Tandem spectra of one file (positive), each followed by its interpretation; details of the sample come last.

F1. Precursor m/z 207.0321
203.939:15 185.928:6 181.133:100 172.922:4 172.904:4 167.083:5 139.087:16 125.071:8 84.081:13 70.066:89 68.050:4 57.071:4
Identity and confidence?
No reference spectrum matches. No formula scored well. Eluted at 88 s.

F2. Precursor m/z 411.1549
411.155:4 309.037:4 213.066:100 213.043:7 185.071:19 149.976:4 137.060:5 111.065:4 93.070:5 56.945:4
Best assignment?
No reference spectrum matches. Formula candidates: C14H27N4O8S+ 0.15. Eluted at 164 s.

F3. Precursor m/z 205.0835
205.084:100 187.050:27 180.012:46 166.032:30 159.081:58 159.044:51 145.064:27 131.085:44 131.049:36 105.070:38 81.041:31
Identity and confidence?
The ion is C10H14NaO3+. Another ion of the same compound would help confirm this. Eluted at 169 s.

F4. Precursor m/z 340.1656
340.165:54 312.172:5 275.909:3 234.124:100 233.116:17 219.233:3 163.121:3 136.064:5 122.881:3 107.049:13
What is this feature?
Ion C19H22N3O3+, likely [M+H]+ of C19H21N3O3; structure open. Confidence 0.79. Eluted at 188 s.

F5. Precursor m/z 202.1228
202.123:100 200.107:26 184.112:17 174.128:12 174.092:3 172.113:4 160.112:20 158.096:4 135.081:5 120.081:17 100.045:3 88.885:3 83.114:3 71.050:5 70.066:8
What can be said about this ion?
The ion is C13H16NO+. Confidence 0.99. Eluted at 227 s.

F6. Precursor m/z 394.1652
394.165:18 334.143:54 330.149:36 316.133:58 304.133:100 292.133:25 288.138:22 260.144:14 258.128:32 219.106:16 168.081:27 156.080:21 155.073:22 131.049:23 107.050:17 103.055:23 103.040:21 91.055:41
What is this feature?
Ion C23H24NO5+, likely [M+H]+ of C23H23NO5; structure open. Confidence 0.75. Eluted at 255 s.

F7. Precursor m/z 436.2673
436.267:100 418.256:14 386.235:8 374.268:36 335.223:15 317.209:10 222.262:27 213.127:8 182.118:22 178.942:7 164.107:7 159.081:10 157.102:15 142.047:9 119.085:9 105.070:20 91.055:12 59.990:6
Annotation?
Ion formula probably C22H39NNaO6+. Confidence 0.86. Eluted at 267 s.

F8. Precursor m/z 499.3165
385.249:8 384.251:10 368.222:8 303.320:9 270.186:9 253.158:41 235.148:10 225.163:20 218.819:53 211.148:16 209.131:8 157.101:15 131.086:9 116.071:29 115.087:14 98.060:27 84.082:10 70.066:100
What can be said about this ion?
Ion formula probably C29H43N2O5+. Confidence 0.66. Eluted at 281 s.

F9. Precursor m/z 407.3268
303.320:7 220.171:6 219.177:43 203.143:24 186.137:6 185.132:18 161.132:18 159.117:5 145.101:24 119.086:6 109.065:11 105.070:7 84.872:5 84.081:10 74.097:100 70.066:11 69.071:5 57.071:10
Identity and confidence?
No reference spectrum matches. No formula scored well. By mass alone: 145.101 C11H13+, 74.097 C4H12N+, 70.066 C4H8N+. Eluted at 289 s.

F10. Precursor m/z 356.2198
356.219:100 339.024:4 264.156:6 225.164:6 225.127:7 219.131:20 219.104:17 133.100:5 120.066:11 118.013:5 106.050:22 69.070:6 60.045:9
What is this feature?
The ion is C20H31NNaO3+. Another ion of the same compound would help confirm this. Eluted at 299 s.

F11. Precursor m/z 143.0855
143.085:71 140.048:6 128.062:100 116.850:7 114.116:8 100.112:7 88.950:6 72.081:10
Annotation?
The ion is C11H11+. A better scan would help confirm this. Confidence 0.97. Eluted at 312 s.

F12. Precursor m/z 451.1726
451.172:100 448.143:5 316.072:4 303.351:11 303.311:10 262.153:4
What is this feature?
Ion formula probably C24H28NaO7+. Another ion of the same compound would help confirm this. Eluted at 328 s.

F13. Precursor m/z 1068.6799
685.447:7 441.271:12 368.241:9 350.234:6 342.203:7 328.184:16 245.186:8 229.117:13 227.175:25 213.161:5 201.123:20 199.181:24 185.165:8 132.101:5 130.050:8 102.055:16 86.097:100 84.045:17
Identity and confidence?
Ion formula probably C53H94N7O15+. Confidence 0.82. Eluted at 353 s.

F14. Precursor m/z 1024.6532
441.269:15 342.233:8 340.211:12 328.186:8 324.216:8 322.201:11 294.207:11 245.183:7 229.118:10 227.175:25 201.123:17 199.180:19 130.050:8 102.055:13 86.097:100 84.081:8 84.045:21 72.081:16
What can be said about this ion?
Ion formula probably C51H90N7O14+. Another ion of the same compound would help confirm this. Confidence 0.61. Eluted at 353 s.

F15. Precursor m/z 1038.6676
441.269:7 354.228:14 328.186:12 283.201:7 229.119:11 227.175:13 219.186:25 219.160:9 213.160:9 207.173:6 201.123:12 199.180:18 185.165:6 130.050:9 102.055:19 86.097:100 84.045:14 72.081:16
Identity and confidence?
Ion C52H92N7O14+, likely [M+H]+ of C52H91N7O14; structure open. Confidence 0.79. Eluted at 357 s.
Possible structures for C52H91N7O14 [M+H]+ (probability): CC(C)CC1NC(=O)C(CCC(=O)O)NC(=O)CC(CCCCCCCCCC(C)O)OC(=O)C(CC(C)C)NC(=O)C(CC(C)C)NC(=O)C(CC(=O)O)NC(=O)C(C(C)C)NC(=O)C(CC(C)C)NC1=O (in silico) (0.07); CCC(O)CCCCCCCCC1CC(=O)NC(CCC(=O)O)C(=O)NC(CC(C)C)C(=O)NC(CC(C)C)C(=O)NC(C(C)C)C(=O)NC(CC(=O)O)C(=O)NC(CC(C)C)C(=O)NC(CC(C)C)C(=O)O1 (in silico) (0.03); none of these (0.90)

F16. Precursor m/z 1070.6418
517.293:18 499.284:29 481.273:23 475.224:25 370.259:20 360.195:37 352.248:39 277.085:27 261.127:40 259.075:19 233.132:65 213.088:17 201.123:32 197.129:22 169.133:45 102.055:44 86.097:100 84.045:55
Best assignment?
Ion C52H92N7O14S+, likely [M+H]+ of C52H91N7O14S; structure open. A better scan would help confirm this. Confidence 0.74. Eluted at 360 s.

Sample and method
Organisms in the study include: Botrytis cinerea, Bacillus subtilis
Acquired on: Q Exactive HF
Preparation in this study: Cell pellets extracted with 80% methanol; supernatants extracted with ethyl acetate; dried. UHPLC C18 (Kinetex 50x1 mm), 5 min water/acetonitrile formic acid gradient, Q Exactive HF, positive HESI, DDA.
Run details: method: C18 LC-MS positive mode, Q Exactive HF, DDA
Title: Botrytis-Bacillus - Interaction
MassIVE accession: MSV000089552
